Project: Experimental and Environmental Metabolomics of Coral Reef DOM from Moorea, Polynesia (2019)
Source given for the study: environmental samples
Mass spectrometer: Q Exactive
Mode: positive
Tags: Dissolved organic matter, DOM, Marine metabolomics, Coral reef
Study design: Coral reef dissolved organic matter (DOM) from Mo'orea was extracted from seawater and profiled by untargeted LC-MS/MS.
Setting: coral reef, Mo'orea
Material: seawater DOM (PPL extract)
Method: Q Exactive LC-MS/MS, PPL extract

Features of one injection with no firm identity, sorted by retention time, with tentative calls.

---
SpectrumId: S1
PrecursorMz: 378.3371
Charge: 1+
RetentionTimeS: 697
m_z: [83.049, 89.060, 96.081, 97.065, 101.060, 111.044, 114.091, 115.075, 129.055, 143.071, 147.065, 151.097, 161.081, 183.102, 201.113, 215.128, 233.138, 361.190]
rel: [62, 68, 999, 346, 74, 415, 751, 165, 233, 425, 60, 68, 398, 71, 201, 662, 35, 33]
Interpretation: Ion C24H44NO2+, likely [M+H]+ of C24H43NO2; structure open.
Peaks: 83.049 C5H7O+; 96.081 C6H10N+; 97.065 C6H9O+; 101.060 C5H9O2+; 111.044 C6H7O2+; 114.091 C6H12NO+; 115.075 C6H11O2+

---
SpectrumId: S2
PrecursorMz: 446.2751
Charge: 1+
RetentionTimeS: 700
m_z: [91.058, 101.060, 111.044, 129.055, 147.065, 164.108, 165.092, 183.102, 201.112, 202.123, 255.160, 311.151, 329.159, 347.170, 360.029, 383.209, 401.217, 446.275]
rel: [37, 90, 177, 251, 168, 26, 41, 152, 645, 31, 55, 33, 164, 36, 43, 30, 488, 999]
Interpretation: Tentative composition C22H40NO8+.
Peaks: 101.060 C5H9O2+; 111.044 C6H7O2+; 129.055 C6H9O3+; 147.065 C6H11O4+; 164.108 C10H14NO+; 165.092 C10H13O2+; 183.102 C10H15O3+; 201.112 C10H17O4+; 202.123 C13H16NO+; 255.160 C14H23O4+ (C8H17NO4 lost); 329.159 C16H25O7+ (C6H15NO lost); 347.170 C16H27O8+ (C6H13N lost); 401.217 C20H33O8+ (C2H7N lost); 446.275 C22H40NO8+ precursor

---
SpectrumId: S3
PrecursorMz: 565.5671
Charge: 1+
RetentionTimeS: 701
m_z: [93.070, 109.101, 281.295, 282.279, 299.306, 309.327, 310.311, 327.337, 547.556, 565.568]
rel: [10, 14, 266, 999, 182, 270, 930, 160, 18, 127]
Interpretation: [M+H]+ of C36H72N2O2; probably N-[2-(hexadecanoylamino)ethyl]octadecanamide, CCCCCCCCCCCCCCCCCC(=O)NCCNC(=O)CCCCCCCCCCCCCCC or a near isomer.
Peaks: 281.295 C18H37N2+; 282.279 C18H36NO+; 299.306 C18H39N2O+; 309.327 C20H41N2+; 310.311 C20H40NO+; 327.337 C20H43N2O+; 565.568 C36H73N2O2+ precursor
Candidates for C36H72N2O2 [M+H]+, with the chance of each: N-[2-(hexadecanoylamino)ethyl]octadecanamide, CCCCCCCCCCCCCCCCCC(=O)NCCNC(=O)CCCCCCCCCCCCCCC 73%; other 27%

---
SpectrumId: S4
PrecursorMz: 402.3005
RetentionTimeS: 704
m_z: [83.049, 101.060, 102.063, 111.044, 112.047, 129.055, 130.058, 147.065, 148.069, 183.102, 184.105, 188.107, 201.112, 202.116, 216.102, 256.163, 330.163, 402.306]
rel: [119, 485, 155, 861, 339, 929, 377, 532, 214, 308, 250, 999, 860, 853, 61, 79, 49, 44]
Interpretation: Candidate ion formulas, none certain: C25H40NO3+ (score 0.29, explains 43%). By mass alone: 147.065 C6H11O4+, 129.055 C6H9O3+, 111.044 C6H7O2+, 101.060 C5H9O2+, 83.049 C5H7O+.

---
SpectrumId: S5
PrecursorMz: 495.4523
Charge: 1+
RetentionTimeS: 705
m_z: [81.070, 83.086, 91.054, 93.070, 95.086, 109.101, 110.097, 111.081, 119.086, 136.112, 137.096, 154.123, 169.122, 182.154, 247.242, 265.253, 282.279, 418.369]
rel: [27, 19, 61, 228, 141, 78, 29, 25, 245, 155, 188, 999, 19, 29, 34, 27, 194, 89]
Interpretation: Tentative composition C30H59N2O3+. This ion alone may not settle the call.
Peaks: 91.054 C7H7+; 93.070 C7H9+; 95.086 C7H11+; 109.101 C8H13+; 119.086 C9H11+; 136.112 C9H14N+; 137.096 C9H13O+; 154.123 C9H16NO+; 282.279 C18H36NO+; 418.369 C27H48NO2+ (C3H11NO lost)

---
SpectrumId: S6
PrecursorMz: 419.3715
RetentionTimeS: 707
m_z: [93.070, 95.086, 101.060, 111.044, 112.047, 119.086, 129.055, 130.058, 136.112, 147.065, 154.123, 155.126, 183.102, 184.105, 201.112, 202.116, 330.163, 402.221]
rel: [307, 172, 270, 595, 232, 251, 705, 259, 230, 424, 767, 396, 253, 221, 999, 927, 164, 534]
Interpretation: By mass alone: 154.123 C9H16NO+, 147.065 C6H11O4+, 136.112 C9H14N+, 129.055 C6H9O3+, 119.086 C9H11+, 111.044 C6H7O2+, 101.060 C5H9O2+, 95.086 C7H11+, 93.070 C7H9+.

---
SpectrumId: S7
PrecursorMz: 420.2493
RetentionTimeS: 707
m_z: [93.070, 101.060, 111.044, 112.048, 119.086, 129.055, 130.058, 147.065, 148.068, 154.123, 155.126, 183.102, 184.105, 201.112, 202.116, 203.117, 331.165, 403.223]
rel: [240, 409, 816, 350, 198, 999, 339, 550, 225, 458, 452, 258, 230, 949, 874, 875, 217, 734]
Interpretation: Neutral losses: NH3 to 403.223. By mass alone: 154.123 C9H16NO+, 147.065 C6H11O4+, 129.055 C6H9O3+, 119.086 C9H11+, 111.044 C6H7O2+, 101.060 C5H9O2+, 93.070 C7H9+.

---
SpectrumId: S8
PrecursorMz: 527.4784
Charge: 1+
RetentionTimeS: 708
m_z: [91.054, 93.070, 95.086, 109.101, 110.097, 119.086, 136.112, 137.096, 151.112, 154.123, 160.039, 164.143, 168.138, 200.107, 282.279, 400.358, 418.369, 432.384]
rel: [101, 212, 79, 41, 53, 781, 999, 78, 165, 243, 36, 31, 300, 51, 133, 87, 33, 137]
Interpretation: Ion C31H63N2O4+, likely [M+NH4]+ of C31H59NO4; structure open.
Peaks: 91.054 C7H7+; 93.070 C7H9+; 95.086 C7H11+; 109.101 C8H13+; 110.097 C7H12N+; 119.086 C9H11+; 136.112 C9H14N+; 137.096 C9H13O+; 151.112 C10H15O+; 154.123 C9H16NO+; 168.138 C10H18NO+; 282.279 C18H36NO+; 432.384 C28H50NO2+ (C3H13NO2 lost)

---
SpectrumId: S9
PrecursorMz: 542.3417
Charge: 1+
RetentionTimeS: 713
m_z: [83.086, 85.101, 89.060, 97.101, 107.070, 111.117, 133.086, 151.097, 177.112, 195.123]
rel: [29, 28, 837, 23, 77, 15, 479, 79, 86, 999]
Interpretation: By mass alone: 151.097 C6H15O4+, 133.086 C6H13O3+, 107.070 C4H11O3+, 89.060 C4H9O2+. Often a marker: 133.086 (polyethylene glycol unit), 89.060 (polyethylene glycol unit); isomers are possible.

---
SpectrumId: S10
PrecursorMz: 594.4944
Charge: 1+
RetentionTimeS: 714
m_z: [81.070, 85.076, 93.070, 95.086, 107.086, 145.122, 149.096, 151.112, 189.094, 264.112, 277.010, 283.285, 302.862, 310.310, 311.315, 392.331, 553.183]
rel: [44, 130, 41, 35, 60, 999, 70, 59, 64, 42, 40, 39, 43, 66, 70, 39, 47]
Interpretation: Ion C32H68NO8+, likely [M+NH4]+ of C32H64O8; structure open. This scan alone may not settle the call.
Peaks: 81.070 C6H9+; 93.070 C7H9+; 107.086 C8H11+; 145.122 C8H17O2+; 149.096 C10H13O+; 151.112 C10H15O+; 310.310 C20H40NO+
Candidates for C32H64O8 [M+NH4]+, with the chance of each: CCCCCCCCC=CCCCCCCCCOCCOCCOCCOCCOCCOCCOCCO 40%; other 60%

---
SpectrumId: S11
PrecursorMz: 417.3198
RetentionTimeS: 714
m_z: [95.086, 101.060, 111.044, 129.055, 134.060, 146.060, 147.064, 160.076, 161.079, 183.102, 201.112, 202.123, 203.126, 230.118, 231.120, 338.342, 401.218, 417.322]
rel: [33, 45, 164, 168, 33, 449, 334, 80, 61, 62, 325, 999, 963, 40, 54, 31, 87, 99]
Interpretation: By mass alone: 129.055 C6H9O3+, 111.044 C6H7O2+.

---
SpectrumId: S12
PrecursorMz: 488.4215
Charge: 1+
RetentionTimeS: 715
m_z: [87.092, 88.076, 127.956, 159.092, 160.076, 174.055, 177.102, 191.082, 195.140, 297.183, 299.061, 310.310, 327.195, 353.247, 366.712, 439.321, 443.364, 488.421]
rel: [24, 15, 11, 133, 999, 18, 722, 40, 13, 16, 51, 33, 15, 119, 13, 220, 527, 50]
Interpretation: [M+NH4]+ of C30H50N2O2; probably N-arachinoyl-5-hydroxytryptamide, CCCCCCCCCCCCCCCCCCCC(=O)NCCc1c[nH]c2ccc(O)cc12 or a near isomer.
Peaks: 159.092 C10H11N2+; 160.076 C10H10NO+; 177.102 C10H13N2O+; 191.082 C10H11N2O2+; 443.364 C28H47N2O2+ (C2H7N lost); 488.421 C30H54N3O2+ precursor
Candidates for C30H50N2O2 [M+NH4]+, with the chance of each: N-arachinoyl-5-hydroxytryptamide, CCCCCCCCCCCCCCCCCCCC(=O)NCCc1c[nH]c2ccc(O)cc12 81%; other 19%

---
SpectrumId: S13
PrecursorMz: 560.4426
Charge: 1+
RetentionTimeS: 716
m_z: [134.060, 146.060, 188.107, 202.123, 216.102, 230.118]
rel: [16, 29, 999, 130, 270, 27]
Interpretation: Tentative composition C33H58N3O4+.
Peaks: 188.107 C12H14NO+; 202.123 C13H16NO+; 216.102 C13H14NO2+

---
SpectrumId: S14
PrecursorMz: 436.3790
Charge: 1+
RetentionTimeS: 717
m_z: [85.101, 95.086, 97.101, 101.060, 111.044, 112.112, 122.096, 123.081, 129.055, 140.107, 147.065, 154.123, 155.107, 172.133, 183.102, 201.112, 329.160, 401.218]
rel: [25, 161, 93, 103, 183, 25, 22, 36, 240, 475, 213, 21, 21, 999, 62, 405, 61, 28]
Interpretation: Ion C27H50NO3+, likely [M+H]+ of C27H49NO3; structure open.
Peaks: 95.086 C7H11+; 97.101 C7H13+; 101.060 C5H9O2+; 111.044 C6H7O2+; 129.055 C6H9O3+; 140.107 C8H14NO+; 172.133 C9H18NO2+; 183.102 C10H15O3+

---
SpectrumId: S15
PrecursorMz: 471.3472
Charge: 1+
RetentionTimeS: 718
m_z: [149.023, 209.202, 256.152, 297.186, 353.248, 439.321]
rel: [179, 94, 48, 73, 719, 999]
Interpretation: Ion C30H47O4+, likely [M+H]+ of C30H46O4; structure open.
Peaks: 149.023 C8H5O3+; 353.248 C24H33O2+ (C6H14O2 lost); 439.321 C29H43O3+ (CH4O lost)

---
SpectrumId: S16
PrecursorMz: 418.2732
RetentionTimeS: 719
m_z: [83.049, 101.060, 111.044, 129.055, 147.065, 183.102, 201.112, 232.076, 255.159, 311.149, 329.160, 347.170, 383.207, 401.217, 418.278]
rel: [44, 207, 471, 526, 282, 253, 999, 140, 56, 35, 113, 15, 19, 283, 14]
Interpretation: Candidate ion formulas, none certain: C20H40N3O4S+ (score 0.11, explains 78%). By mass alone: 147.065 C6H11O4+, 129.055 C6H9O3+, 111.044 C6H7O2+, 101.060 C5H9O2+.

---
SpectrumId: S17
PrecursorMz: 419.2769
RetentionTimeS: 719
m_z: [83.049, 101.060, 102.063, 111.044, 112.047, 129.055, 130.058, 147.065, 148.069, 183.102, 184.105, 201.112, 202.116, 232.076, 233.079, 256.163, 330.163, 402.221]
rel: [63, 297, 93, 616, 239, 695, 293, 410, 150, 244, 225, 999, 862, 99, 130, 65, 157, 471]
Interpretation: By mass alone: 147.065 C6H11O4+, 129.055 C6H9O3+, 111.044 C6H7O2+, 101.060 C5H9O2+, 83.049 C5H7O+.

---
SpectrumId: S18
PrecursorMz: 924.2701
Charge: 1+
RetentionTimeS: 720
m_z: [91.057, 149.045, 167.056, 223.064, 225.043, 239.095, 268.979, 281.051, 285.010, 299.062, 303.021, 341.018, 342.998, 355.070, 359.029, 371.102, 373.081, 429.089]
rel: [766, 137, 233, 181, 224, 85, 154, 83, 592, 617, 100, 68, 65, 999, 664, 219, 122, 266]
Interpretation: Likely siloxane background ion.

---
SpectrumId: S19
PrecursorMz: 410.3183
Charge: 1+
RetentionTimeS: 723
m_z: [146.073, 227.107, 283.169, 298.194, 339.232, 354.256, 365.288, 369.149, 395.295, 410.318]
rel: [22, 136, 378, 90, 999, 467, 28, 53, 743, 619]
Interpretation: Candidate ion formulas, none certain: C24H45NO2P+ (score 0.13, explains 91%). Neutral losses: C4H8 to 354.256.

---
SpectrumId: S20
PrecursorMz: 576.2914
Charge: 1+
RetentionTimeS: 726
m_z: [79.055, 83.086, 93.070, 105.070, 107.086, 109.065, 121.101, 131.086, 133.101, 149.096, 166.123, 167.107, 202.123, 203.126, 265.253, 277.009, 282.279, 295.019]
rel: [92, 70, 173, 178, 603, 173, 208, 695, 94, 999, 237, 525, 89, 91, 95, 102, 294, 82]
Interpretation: Candidate ion formulas, none certain: C29H42N3O9+ (score 0.53, explains 94%). Top candidate: [M+H]+ of C29H41N3O9. Under C29H42N3O9+: fragments: 295.019 C11H7N2O8+, 282.279 C18H36NO+, 265.253 C18H33O+, 202.123 C13H16NO+, 167.107 C10H15O2+, 166.123 C10H16NO+, 149.096 C10H13O+, 133.101 C10H13+, 131.086 C10H11+, 121.101 C9H13+, 109.065 C7H9O+, 107.086 C8H11+, 105.070 C8H9+, 93.070 C7H9+, 83.086 C6H11+, 79.055 C6H7+.

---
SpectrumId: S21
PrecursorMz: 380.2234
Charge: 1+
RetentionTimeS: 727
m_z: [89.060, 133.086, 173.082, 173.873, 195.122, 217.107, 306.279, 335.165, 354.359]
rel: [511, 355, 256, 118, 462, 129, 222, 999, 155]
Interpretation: Neutral losses: C2H7N to 335.165. By mass alone: 133.086 C6H13O3+, 89.060 C4H9O2+. Often a marker: 133.086 (polyethylene glycol unit), 89.060 (polyethylene glycol unit); isomers are possible.

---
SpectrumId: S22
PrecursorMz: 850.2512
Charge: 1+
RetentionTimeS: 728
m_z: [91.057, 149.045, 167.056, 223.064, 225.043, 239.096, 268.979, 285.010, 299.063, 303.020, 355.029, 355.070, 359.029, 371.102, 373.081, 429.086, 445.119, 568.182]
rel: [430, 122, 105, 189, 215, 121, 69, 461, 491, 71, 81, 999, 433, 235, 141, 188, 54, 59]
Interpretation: Likely siloxane background ion.

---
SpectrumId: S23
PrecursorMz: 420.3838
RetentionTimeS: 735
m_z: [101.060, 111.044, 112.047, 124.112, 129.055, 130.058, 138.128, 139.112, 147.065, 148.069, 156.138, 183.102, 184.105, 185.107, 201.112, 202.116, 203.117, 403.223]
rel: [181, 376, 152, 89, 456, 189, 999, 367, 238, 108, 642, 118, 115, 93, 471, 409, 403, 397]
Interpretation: Ion formula C27H50NO2+; adduct and structure open. Some main peaks are unassigned, so the spectrum may be mixed.

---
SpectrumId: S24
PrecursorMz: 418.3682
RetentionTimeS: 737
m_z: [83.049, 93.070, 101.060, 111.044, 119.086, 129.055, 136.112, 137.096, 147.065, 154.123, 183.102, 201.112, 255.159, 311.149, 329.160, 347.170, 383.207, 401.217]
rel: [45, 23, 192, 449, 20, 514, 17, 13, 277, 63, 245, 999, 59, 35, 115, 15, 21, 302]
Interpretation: Ion formula C27H48NO2+; adduct and structure open. This scan alone may not settle the call. Some main peaks are unassigned, so the spectrum may be mixed.

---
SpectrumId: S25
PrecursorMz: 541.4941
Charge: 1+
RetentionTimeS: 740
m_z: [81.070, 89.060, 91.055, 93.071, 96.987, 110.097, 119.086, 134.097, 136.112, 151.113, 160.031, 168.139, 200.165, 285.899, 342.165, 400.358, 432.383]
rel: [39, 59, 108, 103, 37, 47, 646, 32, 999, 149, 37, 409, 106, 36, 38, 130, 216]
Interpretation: Candidate ion formulas, none certain: C32H65N2O4+ (score 0.84, explains 63%). Top candidate: [M+H]+ of C32H64N2O4. Under C32H65N2O4+: assigned ions: 200.165 C11H22NO2+, 168.139 C10H18NO+, 151.113 C10H15O+, 136.112 C9H14N+, 119.086 C9H11+, 110.097 C7H12N+, 93.071 C7H9+, 91.055 C7H7+.
